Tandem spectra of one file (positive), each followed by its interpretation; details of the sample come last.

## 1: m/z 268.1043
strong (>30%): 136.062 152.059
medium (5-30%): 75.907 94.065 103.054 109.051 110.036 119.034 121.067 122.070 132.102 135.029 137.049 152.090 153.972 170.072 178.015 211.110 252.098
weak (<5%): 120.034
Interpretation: [M+H]+ of C10H13N5O4, probably Adenosine, Nc1ncnc2c1ncn2C1OC(CO)C(O)C1O. Likely class: Purine nucleosides. Estimated probability 0.78. It comes off at 27 s.
Possible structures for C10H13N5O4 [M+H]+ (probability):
Adenosine, Nc1ncnc2c1ncn2C1OC(CO)C(O)C1O: 0.78
other: 0.22
Peak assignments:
94.065 C6H8N+ (C4H6N4O4 lost)
109.051 C4H5N4+ (C6H9NO4 lost)
135.029 C5H3N4O+ (C5H11NO3 lost)
136.062 C5H6N5+ protonated adenine

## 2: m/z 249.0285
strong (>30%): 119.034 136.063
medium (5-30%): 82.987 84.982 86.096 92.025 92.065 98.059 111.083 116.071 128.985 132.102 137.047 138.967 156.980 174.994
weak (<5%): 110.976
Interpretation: Low-mass fragments fit 116.071 C5H10NO2+. It comes off at 27 s.

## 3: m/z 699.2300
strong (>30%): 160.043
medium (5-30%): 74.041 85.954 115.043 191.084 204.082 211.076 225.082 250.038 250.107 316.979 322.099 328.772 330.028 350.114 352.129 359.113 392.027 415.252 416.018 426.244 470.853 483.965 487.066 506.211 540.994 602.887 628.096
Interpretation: Likely CC1(C)SC(C(NC(=O)C(N)c2ccccc2)C(=O)NC(C(=O)NC2C(=O)N3C2SC(C)(C)C3C(=O)O)c2ccccc2)NC1C(=O)O or a close isomer (C32H38N6O8S2, [M+H]+). Estimated probability 0.71. It comes off at 221 s.
Possible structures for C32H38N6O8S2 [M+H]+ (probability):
CC1(C)SC(C(NC(=O)C(N)c2ccccc2)C(=O)NC(C(=O)NC2C(=O)N3C2SC(C)(C)C3C(=O)O)c2ccccc2)NC1C(=O)O: 0.71
other: 0.29
Peak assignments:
160.043 C6H10NO2S+
204.082 C15H10N+
416.018 C17H10N3O8S+

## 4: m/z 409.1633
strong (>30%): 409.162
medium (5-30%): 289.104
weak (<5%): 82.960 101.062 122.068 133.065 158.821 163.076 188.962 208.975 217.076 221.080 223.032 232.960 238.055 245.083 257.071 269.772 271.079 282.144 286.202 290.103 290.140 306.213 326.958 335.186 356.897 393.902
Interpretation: Ion formula probably C22H26NaO6+. A better scan would help confirm this. It comes off at 337 s.

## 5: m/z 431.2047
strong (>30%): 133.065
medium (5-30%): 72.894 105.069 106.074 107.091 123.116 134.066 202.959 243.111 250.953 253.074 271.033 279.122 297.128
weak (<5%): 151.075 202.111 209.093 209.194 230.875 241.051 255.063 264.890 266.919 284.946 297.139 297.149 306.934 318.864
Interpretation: Ion formula probably C24H31O7+. A better scan would help confirm this. Estimated probability 0.79. It comes off at 347 s.
Peak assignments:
105.069 C8H9+
123.116 C9H15+
133.065 C9H9O+
151.075 C9H11O2+
241.051 C14H9O4+ (C10H22O3 lost)
255.063 C15H11O4+ (C9H20O3 lost)
279.122 C15H19O5+ (C9H12O2 lost)
297.128 C22H17O+ (C2H14O6 lost)
297.149 C19H21O3+ (C5H10O4 lost)

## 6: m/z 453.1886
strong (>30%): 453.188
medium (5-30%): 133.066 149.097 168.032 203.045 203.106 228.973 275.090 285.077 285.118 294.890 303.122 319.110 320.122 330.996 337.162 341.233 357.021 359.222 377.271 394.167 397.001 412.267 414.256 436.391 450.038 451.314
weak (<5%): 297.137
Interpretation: Ion formula probably C24H30NaO7+. This ion alone may not settle the call. It comes off at 348 s.

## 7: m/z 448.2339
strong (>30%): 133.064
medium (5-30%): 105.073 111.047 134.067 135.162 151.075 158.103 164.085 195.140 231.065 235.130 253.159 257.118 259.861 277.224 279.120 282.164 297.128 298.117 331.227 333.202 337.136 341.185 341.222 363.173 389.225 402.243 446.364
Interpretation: Ion formula probably C24H34NO7+. This ion alone may not settle the call. Estimated probability 0.61. It comes off at 350 s.
Peak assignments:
133.064 C9H9O+
151.075 C9H11O2+
231.065 C13H11O4+
253.159 C18H21O+ (C6H13NO6 lost)
257.118 C16H17O3+ (C8H17NO4 lost)
279.120 C15H19O5+ (C9H15NO2 lost)
331.227 C21H31O3+ (C3H3NO4 lost)

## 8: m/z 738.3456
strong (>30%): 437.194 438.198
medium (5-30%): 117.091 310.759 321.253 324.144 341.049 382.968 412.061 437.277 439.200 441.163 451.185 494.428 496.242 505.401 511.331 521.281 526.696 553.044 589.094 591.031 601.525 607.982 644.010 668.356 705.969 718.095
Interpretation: Candidate ion formulas, none certain: C33H57NO15P+, score 0.20. It comes off at 373 s.

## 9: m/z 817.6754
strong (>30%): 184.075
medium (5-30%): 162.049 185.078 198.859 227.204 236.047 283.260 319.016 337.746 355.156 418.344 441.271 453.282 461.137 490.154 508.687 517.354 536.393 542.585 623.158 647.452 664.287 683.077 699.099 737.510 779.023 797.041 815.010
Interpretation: A weak lead: PC O-38:2, C46H90NO7P, [M+NH4]+. A better scan would help confirm this. Estimated probability 0.69. It comes off at 423 s.
Peak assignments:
236.047 C11H11NO3P+

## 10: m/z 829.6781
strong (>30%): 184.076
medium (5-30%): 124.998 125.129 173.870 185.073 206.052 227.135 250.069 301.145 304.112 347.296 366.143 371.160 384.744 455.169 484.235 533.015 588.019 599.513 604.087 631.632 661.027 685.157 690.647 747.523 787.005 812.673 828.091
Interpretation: Ion formula probably C47H94N2O7P+. Estimated probability 0.75. It comes off at 430 s.
Peak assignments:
124.998 C4HN2O3+
184.076 C12H10NO+
347.296 C23H39O2+
599.513 C36H72O4P+
690.647 C41H89NO4P+ (C6H5NO3 lost)

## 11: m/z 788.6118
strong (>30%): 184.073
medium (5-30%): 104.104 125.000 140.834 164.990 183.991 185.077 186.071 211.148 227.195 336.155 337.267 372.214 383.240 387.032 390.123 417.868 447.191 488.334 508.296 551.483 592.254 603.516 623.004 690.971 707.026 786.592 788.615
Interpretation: Ion C44H87NO8P+, likely [M+H]+ of C44H86NO8P; structure open. Likely class: Glycerophospholipids. Estimated probability 0.75. It comes off at 433 s.
Peak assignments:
125.000 C2H6O4P+
184.073 C5H15NO4P+
336.155 C14H27NO6P+
488.334 C22H51NO8P+
788.615 C44H87NO8P+ (precursor)

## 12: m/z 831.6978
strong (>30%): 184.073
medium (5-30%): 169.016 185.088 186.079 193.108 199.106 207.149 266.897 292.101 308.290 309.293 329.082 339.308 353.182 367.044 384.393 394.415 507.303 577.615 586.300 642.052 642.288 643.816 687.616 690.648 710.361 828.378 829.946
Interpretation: Ion formula probably C47H96N2O7P+. It comes off at 434 s.
Peak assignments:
184.073 C5H15NO4P+
199.106 C9H15N2O3+
207.149 C12H19N2O+
309.293 C19H37N2O+
353.182 C14H30N2O6P+
690.648 C41H89NO4P+ (C6H7NO3 lost)

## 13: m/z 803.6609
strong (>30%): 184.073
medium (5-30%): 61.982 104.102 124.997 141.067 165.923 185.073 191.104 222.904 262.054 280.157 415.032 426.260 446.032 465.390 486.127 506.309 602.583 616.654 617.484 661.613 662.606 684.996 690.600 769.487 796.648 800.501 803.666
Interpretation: Ion C45H92N2O7P+, likely [M+H]+ of C45H91N2O7P; structure open. Estimated probability 0.75. It comes off at 458 s.
Peak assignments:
124.997 C4HN2O3+
184.073 C5H15NO4P+
191.104 C7H15N2O4+
426.260 C19H41NO7P+
602.583 C40H76NO2+
662.606 C42H80NO4+ (C3H12NO3P lost)
803.666 C45H92N2O7P+ (precursor)

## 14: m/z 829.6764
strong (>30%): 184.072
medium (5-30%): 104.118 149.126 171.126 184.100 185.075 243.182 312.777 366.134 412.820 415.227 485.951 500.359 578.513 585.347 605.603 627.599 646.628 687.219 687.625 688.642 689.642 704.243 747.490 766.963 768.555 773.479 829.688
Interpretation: Ion formula probably C47H94N2O7P+. It comes off at 459 s.
Peak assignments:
184.072 C5H15NO4P+
578.513 C36H68NO4+
829.688 C47H94N2O7P+ (precursor)

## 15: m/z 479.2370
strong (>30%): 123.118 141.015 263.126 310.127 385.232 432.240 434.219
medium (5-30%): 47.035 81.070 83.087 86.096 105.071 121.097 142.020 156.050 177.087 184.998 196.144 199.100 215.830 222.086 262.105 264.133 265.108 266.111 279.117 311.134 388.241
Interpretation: Low-mass fragments fit 123.118 C9H15+, 86.096 C5H12N+, 83.087 C6H11+. It comes off at 464 s.

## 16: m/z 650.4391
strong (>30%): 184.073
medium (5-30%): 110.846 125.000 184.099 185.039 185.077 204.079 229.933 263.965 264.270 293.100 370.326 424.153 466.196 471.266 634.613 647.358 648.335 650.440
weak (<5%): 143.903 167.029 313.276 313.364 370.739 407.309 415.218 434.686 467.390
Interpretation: Probably PC 25:1;O, C33H64NO9P, as [M+H]+. Estimated probability 0.75. It comes off at 467 s.
Peak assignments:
125.000 C2H6O4P+
184.073 C5H15NO4P+
204.079 C8H15NO3P+
264.270 C18H34N+
650.440 C33H65NO9P+ (precursor)

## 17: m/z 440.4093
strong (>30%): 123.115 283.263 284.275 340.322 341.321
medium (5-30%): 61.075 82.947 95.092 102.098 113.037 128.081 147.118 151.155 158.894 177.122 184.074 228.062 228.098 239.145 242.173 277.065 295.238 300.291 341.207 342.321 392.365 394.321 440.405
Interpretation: Ion formula probably C27H54NO3+. A better scan would help confirm this. Much of the strong signal is not assigned to this ion. It comes off at 471 s.

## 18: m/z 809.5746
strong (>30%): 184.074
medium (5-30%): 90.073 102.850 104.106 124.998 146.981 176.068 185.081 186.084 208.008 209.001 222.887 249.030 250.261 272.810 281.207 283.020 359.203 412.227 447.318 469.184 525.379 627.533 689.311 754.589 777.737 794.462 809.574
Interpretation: Ion C42H83NO11P+, likely [M+H]+ of C42H82NO11P; structure open. The selected precursor is its M+1 isotope peak. Estimated probability 0.73. It comes off at 472 s.

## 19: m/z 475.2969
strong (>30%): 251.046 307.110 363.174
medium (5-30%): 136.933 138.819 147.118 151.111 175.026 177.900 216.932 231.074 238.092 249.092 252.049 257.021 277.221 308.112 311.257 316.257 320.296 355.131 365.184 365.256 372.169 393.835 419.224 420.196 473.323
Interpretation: Ion formula probably C28H44O4P+. Likely class: Organic phosphoric acids and derivatives. Estimated probability 0.69. It comes off at 491 s.
Possible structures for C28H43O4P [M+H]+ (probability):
CC(C)(C)CC(C)(C)c1ccc(OP(=O)(O)Oc2ccc(C(C)(C)CC(C)(C)C)cc2)cc1: 0.32
bis(4-tert-butylphenyl) 2-ethylhexyl phosphate, CCCCC(CC)COP(=O)(Oc1ccc(C(C)(C)C)cc1)Oc1ccc(C(C)(C)C)cc1: 0.12
bis(4-octylphenyl) hydrogen phosphate, CCCCCCCCc1ccc(OP(=O)(O)Oc2ccc(CCCCCCCC)cc2)cc1: 0.05
bis(2,4-ditert-butylphenyl) hydrogen phosphate, CC(C)(C)c1ccc(OP(=O)(O)Oc2ccc(C(C)(C)C)cc2C(C)(C)C)c(C(C)(C)C)c1: 0.05
bis[4-(2-methylheptan-2-yl)phenyl] hydrogen phosphate, CCCCCC(C)(C)c1ccc(OP(=O)(O)Oc2ccc(C(C)(C)CCCCC)cc2)cc1: 0.03
other: 0.43
Peak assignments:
147.118 C11H15+
151.111 C10H15O+
251.046 C12H12O4P+
307.110 C16H20O4P+ (C12H24 lost)
363.174 C20H28O4P+ (C8H16 lost)

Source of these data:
Species named by the depositors: Homo sapiens
Mass spectrometer: maXis
Preparation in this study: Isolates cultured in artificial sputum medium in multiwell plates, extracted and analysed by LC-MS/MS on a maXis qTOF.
Medium: artificial sputum medium
Material: culture
Dataset: CF Strains ASM Media
